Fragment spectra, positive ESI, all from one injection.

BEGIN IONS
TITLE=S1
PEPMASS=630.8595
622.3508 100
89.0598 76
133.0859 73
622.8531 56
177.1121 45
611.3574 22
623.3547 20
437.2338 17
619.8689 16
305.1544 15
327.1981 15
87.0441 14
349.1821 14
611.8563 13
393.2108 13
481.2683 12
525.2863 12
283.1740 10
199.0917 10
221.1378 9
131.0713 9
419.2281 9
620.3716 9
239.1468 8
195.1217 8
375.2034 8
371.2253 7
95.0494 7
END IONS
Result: Fragments with one fitting formula: 133.0859 C6H13O3+, 95.0494 C6H7O+, 89.0598 C4H9O2+, 87.0441 C4H7O2+. Often a marker: 133.0859 (polyethylene glycol unit), 89.0598 (polyethylene glycol unit); isomers are possible. No confident formula. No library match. Retention time: 3.4 min.

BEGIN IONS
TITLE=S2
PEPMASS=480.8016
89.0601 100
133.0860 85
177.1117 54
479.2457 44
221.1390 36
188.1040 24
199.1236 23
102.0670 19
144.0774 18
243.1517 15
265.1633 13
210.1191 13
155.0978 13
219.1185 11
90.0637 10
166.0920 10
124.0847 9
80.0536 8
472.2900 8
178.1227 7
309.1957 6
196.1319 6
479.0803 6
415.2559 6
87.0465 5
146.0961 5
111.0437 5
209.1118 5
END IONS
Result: Fragments with one fitting formula: 133.0860 C6H13O3+, 89.0601 C4H9O2+. Often a marker: 133.0860 (polyethylene glycol unit), 89.0601 (polyethylene glycol unit); isomers are possible. No confident formula. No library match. Retention time: 3.4 min.

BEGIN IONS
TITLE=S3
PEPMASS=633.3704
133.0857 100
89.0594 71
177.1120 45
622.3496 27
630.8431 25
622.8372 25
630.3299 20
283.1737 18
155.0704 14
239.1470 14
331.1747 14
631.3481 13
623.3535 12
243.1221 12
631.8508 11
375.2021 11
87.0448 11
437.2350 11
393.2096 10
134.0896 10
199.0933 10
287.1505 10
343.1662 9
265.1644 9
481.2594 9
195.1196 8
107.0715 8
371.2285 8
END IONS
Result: [M+H]+ of C28H56O15; best candidate, uncertain: COC(=O)CCOCCOCCOCCOCCOCCOCCOCCOCCOCCOCCOCCOCCO. This scan alone may not settle the call. (p = 0.62). Retention time: 3.5 min.
Possible structures for C28H56O15 [M+H]+ (probability): COC(=O)CCOCCOCCOCCOCCOCCOCCOCCOCCOCCOCCOCCOCCO, p=0.62 | not listed, p=0.38

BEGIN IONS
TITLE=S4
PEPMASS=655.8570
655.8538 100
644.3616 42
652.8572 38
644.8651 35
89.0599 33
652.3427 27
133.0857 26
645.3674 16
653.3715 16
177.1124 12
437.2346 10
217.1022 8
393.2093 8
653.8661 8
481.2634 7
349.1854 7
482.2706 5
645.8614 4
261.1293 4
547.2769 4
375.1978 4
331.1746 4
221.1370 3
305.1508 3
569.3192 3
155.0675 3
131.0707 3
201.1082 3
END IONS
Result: Fragments with one fitting formula: 131.0707 C6H11O3+, 89.0599 C4H9O2+. Often a marker: 89.0599 (polyethylene glycol unit); isomers are possible. No confident formula. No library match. Retention time: 3.5 min.

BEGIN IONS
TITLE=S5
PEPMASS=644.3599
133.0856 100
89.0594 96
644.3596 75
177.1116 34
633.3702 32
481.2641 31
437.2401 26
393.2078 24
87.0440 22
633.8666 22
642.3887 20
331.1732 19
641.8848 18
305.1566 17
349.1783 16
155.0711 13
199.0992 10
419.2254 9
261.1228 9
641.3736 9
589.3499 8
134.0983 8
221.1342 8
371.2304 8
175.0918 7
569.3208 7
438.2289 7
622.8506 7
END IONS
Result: Fragments with one fitting formula: 89.0594 C4H9O2+, 87.0440 C4H7O2+. Often a marker: 89.0594 (polyethylene glycol unit); isomers are possible. No confident formula. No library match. Retention time: 3.5 min.

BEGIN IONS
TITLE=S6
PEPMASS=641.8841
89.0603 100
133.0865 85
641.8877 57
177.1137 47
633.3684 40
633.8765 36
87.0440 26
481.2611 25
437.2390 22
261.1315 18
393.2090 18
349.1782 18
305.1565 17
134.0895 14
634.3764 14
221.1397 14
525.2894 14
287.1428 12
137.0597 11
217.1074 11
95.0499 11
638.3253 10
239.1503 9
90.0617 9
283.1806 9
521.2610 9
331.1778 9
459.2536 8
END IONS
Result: Fragments with one fitting formula: 133.0865 C6H13O3+, 95.0499 C6H7O+, 89.0603 C4H9O2+, 87.0440 C4H7O2+. Often a marker: 133.0865 (polyethylene glycol unit), 89.0603 (polyethylene glycol unit); isomers are possible. No confident formula. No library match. Retention time: 3.5 min.

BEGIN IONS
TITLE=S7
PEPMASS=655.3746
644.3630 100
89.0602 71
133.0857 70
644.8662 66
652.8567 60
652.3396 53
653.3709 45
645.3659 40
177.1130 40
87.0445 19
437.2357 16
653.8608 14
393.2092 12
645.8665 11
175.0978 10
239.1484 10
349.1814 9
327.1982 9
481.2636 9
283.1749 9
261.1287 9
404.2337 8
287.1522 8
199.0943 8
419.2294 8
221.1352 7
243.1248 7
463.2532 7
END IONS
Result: Fragments with one fitting formula: 89.0602 C4H9O2+, 87.0445 C4H7O2+. Often a marker: 89.0602 (polyethylene glycol unit); isomers are possible. No confident formula. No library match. Retention time: 3.5 min.

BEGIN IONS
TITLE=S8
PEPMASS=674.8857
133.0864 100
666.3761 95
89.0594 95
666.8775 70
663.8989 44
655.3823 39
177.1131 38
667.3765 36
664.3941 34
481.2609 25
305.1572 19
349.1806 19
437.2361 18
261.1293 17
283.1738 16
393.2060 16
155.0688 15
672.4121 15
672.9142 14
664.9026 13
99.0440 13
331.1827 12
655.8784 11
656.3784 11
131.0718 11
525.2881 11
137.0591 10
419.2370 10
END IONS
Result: Fragments with one fitting formula: 133.0864 C6H13O3+, 89.0594 C4H9O2+. Often a marker: 133.0864 (polyethylene glycol unit), 89.0594 (polyethylene glycol unit); isomers are possible. No confident formula. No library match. Retention time: 3.5 min.

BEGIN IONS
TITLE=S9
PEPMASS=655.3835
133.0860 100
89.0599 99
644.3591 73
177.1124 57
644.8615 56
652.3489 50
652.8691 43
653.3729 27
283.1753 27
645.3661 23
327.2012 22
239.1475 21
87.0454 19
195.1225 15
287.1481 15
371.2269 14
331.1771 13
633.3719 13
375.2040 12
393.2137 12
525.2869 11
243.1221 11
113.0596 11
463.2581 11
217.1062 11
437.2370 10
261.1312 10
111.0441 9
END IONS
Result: Fragments with one fitting formula: 133.0860 C6H13O3+, 111.0441 C6H7O2+, 89.0599 C4H9O2+. Often a marker: 133.0860 (polyethylene glycol unit), 89.0599 (polyethylene glycol unit); isomers are possible. No confident formula. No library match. Retention time: 3.5 min.

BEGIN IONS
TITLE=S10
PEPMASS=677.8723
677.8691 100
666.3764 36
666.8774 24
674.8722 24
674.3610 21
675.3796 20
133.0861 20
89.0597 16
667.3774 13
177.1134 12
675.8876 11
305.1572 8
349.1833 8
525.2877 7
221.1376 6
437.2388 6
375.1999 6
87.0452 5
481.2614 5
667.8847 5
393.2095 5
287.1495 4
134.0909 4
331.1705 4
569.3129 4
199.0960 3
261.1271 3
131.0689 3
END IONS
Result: Fragments with one fitting formula: 133.0861 C6H13O3+, 89.0597 C4H9O2+. Often a marker: 133.0861 (polyethylene glycol unit), 89.0597 (polyethylene glycol unit); isomers are possible. No confident formula. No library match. Retention time: 3.5 min.

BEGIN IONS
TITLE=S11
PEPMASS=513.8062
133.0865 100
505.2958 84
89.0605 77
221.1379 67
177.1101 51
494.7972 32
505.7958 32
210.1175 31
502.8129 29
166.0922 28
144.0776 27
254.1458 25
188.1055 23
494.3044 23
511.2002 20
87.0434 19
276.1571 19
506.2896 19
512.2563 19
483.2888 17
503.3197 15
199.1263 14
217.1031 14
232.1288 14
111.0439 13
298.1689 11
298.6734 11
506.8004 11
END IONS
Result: Fragments with one fitting formula: 133.0865 C6H13O3+, 89.0605 C4H9O2+, 87.0434 C4H7O2+. Often a marker: 133.0865 (polyethylene glycol unit), 89.0605 (polyethylene glycol unit); isomers are possible. No confident formula. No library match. Retention time: 3.5 min.

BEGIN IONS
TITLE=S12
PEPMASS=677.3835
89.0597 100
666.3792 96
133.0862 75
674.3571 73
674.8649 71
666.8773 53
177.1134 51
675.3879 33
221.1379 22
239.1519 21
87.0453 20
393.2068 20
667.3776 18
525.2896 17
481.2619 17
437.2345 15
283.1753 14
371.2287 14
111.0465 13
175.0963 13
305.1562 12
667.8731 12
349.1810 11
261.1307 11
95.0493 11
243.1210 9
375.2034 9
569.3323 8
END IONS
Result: Fragments with one fitting formula: 133.0862 C6H13O3+, 95.0493 C6H7O+, 89.0597 C4H9O2+. Often a marker: 133.0862 (polyethylene glycol unit), 89.0597 (polyethylene glycol unit); isomers are possible. No confident formula. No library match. Retention time: 3.5 min.

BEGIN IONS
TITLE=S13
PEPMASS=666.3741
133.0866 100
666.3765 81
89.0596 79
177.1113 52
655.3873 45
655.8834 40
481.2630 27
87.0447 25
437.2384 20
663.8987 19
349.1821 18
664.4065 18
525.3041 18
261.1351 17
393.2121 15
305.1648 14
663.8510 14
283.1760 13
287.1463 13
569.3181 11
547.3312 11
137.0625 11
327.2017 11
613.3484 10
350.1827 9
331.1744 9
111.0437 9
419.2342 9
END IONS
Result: Fragments with one fitting formula: 133.0866 C6H13O3+, 89.0596 C4H9O2+, 87.0447 C4H7O2+. Often a marker: 133.0866 (polyethylene glycol unit), 89.0596 (polyethylene glycol unit); isomers are possible. No confident formula. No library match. Retention time: 3.5 min.

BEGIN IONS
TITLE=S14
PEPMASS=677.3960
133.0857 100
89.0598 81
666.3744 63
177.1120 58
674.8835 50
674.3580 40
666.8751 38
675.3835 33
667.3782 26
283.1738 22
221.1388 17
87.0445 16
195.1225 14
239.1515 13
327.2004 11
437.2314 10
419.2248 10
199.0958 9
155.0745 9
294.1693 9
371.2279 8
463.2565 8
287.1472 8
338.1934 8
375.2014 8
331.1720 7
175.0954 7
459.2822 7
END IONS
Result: Fragments with one fitting formula: 89.0598 C4H9O2+, 87.0445 C4H7O2+. Often a marker: 89.0598 (polyethylene glycol unit); isomers are possible. No confident formula. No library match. Retention time: 3.5 min.

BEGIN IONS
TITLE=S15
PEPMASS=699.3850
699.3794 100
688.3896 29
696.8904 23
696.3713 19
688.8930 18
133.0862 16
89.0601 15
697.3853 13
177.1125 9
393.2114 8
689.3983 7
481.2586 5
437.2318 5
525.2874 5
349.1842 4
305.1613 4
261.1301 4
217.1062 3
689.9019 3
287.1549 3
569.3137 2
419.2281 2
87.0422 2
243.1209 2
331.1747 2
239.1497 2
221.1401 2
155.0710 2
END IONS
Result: Fragments with one fitting formula: 155.0710 C8H11O3+, 133.0862 C6H13O3+, 89.0601 C4H9O2+. Often a marker: 133.0862 (polyethylene glycol unit), 89.0601 (polyethylene glycol unit); isomers are possible. No confident formula. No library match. Retention time: 3.5 min.

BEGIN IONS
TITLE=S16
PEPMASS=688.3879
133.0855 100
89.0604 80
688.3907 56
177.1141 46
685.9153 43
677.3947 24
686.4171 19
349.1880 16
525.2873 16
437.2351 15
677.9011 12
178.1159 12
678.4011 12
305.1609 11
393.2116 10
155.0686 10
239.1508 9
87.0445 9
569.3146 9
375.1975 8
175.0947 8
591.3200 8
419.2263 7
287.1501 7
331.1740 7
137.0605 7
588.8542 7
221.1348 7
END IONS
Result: Fragments with one fitting formula: 89.0604 C4H9O2+, 87.0445 C4H7O2+. Often a marker: 89.0604 (polyethylene glycol unit); isomers are possible. No confident formula. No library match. Retention time: 3.5 min.

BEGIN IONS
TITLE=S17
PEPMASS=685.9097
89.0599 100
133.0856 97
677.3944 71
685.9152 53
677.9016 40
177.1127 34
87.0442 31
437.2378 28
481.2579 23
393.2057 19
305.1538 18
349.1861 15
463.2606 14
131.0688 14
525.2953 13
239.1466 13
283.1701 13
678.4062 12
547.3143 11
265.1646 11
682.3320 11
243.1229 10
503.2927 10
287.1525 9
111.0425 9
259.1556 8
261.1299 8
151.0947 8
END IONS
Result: Fragments with one fitting formula: 89.0599 C4H9O2+, 87.0442 C4H7O2+. Often a marker: 89.0599 (polyethylene glycol unit); isomers are possible. No confident formula. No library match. Retention time: 3.5 min.

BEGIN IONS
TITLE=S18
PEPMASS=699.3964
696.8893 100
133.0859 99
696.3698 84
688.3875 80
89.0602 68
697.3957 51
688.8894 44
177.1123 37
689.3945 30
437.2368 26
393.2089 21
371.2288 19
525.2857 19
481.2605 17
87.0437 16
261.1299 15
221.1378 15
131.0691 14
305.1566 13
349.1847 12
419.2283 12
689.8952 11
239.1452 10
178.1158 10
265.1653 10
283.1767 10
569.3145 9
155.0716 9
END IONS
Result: Fragments with one fitting formula: 133.0859 C6H13O3+, 89.0602 C4H9O2+, 87.0437 C4H7O2+. Often a marker: 133.0859 (polyethylene glycol unit), 89.0602 (polyethylene glycol unit); isomers are possible. No confident formula. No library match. Retention time: 3.5 min.

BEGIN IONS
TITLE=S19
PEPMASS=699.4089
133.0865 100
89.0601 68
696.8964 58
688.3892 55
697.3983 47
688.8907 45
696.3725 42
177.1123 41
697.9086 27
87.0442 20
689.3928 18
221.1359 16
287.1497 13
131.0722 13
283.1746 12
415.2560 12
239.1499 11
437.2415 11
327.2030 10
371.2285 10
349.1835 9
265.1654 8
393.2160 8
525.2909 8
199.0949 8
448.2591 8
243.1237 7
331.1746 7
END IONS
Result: Fragments with one fitting formula: 133.0865 C6H13O3+, 89.0601 C4H9O2+, 87.0442 C4H7O2+. Often a marker: 133.0865 (polyethylene glycol unit), 89.0601 (polyethylene glycol unit); isomers are possible. No confident formula. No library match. Retention time: 3.5 min.

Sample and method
Sample origin: Homo sapiens
Mass spectrometer: maXis impact HD
Run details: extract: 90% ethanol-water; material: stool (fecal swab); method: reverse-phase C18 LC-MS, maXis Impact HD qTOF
Project: American Gut Phase 1 - Metabolomics
